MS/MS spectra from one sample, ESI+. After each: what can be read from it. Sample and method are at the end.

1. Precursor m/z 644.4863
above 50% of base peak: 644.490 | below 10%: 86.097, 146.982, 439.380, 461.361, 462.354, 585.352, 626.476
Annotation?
Precursor loses H2O to 626.476. Low-mass fragments fit 86.097 C5H12N+. Possible markers: 86.097 (leucine or isoleucine immonium).

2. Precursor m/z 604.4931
above 50% of base peak: 604.493 [precursor] | 10-50%: 586.484 [C37H64NO4+ loss of H2O], 590.478 [C36H64NO5+ loss of CH2], 591.481
Best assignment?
Ion formula probably C37H66NO5+. (p = 0.64).

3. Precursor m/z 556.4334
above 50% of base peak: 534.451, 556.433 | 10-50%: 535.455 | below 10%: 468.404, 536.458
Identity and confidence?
Ion formula probably C33H59NNaO4+. Another ion of the same compound would help confirm this.

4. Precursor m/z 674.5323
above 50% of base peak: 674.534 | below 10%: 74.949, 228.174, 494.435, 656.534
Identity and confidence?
Reads as inorganic or metal-containing ion. (p = 0.65).

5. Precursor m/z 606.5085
above 50% of base peak: 588.498 [C37H66NO4+ loss of H2O] | 10-50%: 304.227 [C19H30NO2+], 570.487 [C37H64NO3+ loss of 2 H2O], 606.515 [precursor]
Identity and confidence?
Ion formula probably C37H68NO5+. (p = 0.59).

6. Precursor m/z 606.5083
above 50% of base peak: 588.498 [C37H66NO4+ loss of H2O] | 10-50%: 304.227 [C19H30NO2+], 570.487 [C37H64NO3+ loss of 2 H2O], 606.512 [precursor]
Identity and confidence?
Ion formula probably C37H68NO5+. (p = 0.59).

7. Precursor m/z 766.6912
above 50% of base peak: 467.410 [C29H55O4+], 521.456 [C33H61O4+], 549.488 [C35H65O4+], 766.695 [precursor]
Identity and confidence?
Ion formula probably C47H92NO6+.

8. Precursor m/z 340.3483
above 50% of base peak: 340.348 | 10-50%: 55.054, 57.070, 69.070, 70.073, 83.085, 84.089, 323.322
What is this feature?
Ion formula C22H44NO+; adduct and structure open. What was isolated is the M+2 isotope of that ion. (p = 0.91).
